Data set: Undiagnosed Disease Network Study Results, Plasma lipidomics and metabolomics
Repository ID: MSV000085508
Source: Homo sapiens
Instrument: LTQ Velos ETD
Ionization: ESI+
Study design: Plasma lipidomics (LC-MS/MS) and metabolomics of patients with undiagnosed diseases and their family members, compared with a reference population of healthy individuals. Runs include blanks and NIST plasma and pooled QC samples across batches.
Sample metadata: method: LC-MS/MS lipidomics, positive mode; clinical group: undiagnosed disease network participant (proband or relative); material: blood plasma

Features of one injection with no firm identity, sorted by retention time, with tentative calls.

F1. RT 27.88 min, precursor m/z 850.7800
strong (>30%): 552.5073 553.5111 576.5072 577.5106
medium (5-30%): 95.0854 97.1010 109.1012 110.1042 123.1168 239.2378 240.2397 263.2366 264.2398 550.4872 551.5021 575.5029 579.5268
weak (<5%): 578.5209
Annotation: Tentative composition C53H102NO6+. The selected precursor is its M+2 isotope peak.

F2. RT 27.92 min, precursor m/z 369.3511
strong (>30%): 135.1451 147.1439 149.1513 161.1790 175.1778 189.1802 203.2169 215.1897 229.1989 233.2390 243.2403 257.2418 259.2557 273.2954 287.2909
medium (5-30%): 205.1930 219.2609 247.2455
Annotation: Tentative composition C27H45+. This scan alone may not settle the call. Some main peaks are unassigned, so the spectrum may be mixed.

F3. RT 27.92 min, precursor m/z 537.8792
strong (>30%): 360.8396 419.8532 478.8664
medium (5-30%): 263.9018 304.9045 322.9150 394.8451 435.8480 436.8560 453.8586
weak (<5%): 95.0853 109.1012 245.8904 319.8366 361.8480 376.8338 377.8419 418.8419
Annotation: Likely inorganic or metal-containing ion.

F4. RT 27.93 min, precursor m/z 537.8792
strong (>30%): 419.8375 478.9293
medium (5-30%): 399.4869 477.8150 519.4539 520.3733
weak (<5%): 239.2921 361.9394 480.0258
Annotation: Likely inorganic or metal-containing ion. This scan alone may not settle the call.

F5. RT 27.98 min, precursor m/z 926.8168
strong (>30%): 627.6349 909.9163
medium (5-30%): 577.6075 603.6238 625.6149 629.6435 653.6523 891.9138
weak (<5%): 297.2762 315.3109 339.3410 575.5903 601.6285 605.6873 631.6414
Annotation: The ion is C59H108NO6+. This scan alone may not settle the call. Some main peaks are unassigned, so the spectrum may be mixed.

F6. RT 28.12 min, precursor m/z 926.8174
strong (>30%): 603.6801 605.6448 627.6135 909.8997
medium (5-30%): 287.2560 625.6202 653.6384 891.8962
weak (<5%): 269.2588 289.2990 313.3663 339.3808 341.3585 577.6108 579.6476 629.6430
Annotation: The ion is C59H108NO6+. This scan alone may not settle the call.

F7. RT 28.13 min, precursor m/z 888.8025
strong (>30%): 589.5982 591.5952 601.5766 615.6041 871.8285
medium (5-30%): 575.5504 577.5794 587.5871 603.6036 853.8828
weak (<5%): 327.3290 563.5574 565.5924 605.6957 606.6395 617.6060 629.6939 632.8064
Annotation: Tentative composition C56H106NO6+.

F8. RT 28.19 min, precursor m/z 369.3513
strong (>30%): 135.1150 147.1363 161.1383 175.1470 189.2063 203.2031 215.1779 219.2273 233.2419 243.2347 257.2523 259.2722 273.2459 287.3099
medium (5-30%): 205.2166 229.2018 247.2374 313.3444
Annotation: Tentative composition C27H45+. This scan alone may not settle the call. Some main peaks are unassigned, so the spectrum may be mixed.

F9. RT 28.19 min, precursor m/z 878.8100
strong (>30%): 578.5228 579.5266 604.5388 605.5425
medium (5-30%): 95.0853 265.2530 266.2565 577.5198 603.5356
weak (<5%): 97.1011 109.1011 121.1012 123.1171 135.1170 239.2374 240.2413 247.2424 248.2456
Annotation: Tentative composition C55H106NO6+. The selected precursor is its M+2 isotope peak.

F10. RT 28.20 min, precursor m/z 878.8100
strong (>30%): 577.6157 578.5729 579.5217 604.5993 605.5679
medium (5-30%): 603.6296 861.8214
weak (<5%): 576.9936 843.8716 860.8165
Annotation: Tentative composition C55H106NO6+. The selected precursor is its M+2 isotope peak.

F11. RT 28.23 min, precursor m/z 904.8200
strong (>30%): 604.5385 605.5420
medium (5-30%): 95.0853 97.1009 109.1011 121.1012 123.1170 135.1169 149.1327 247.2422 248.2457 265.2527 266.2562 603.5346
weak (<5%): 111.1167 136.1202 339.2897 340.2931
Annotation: Tentative composition C57H108NO6+. The selected precursor is its M+2 isotope peak.

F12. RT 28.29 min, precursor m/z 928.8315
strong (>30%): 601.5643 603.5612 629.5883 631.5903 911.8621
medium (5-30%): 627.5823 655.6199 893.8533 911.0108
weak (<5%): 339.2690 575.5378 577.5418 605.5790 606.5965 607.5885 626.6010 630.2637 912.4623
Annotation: Tentative composition C59H110NO6+.

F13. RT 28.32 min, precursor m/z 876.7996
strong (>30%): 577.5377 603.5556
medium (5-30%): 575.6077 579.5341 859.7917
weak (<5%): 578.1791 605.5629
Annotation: The ion is C55H106NO6+. This scan alone may not settle the call.

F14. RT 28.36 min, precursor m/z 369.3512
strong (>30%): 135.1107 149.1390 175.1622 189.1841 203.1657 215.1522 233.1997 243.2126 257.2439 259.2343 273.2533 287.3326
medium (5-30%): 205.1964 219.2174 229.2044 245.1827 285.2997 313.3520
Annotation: Tentative composition C27H45+. This scan alone may not settle the call. Some main peaks are unassigned, so the spectrum may be mixed.

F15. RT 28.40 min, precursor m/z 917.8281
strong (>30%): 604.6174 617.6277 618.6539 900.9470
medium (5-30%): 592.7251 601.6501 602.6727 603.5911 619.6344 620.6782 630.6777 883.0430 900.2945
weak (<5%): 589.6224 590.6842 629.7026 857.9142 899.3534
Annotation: Tentative composition C57H109N2O6+. This ion alone may not settle the call.

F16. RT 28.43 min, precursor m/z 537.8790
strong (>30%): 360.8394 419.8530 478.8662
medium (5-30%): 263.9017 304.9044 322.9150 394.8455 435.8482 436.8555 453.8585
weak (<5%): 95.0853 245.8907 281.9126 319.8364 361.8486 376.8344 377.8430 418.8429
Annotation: Likely inorganic or metal-containing ion.

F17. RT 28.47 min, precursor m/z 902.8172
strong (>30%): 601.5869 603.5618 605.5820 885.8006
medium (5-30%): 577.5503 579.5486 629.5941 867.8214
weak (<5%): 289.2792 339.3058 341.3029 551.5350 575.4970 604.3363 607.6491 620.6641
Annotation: Tentative composition C57H108NO6+.

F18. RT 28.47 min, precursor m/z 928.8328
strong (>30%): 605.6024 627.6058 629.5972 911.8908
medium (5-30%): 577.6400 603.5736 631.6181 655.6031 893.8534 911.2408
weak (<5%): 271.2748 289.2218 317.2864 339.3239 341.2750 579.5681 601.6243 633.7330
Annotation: Tentative composition C59H110NO6+. This scan alone may not settle the call.

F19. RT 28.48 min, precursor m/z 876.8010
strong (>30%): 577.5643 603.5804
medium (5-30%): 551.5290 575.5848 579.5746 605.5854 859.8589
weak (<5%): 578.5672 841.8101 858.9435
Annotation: The ion is C55H106NO6+. This scan alone may not settle the call.

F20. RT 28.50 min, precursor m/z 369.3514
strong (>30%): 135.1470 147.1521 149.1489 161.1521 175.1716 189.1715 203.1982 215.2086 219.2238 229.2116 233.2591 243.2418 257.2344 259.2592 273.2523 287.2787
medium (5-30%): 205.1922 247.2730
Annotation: The ion is C27H45+. This scan alone may not settle the call. Some main peaks are unassigned, so the spectrum may be mixed.

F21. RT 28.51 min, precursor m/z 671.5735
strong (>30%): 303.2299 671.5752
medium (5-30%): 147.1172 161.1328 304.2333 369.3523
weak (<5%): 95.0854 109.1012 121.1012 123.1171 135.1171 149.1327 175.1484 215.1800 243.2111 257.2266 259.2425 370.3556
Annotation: Fragments: 369.3523 C27H45+, 303.2299 C18H32NaO2+, 161.1328 C12H17+, 147.1172 C11H15+. Tentatively the lipid CE 18:2 (C45H76O2, [M+Na]+).

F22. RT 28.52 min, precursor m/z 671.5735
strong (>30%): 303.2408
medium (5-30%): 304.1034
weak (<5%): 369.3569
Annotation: The ion is C45H76NaO2+. This scan alone may not settle the call. Some main peaks are unassigned, so the spectrum may be mixed.

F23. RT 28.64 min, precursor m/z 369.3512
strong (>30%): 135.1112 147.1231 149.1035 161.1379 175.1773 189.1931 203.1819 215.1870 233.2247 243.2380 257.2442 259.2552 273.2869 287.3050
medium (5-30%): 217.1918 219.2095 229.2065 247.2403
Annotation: Unknown.

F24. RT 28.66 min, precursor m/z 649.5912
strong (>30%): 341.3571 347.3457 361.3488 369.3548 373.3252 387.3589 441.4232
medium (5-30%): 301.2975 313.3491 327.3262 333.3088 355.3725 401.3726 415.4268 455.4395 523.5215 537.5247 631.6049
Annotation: Tentative composition C45H77O2+. This scan alone may not settle the call.

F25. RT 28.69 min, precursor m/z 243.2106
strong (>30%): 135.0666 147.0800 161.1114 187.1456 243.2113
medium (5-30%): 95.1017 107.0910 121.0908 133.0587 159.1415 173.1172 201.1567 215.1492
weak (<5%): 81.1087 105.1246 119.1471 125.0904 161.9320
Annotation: The ion is C18H27+. This scan alone may not settle the call. Some main peaks are unassigned, so the spectrum may be mixed.
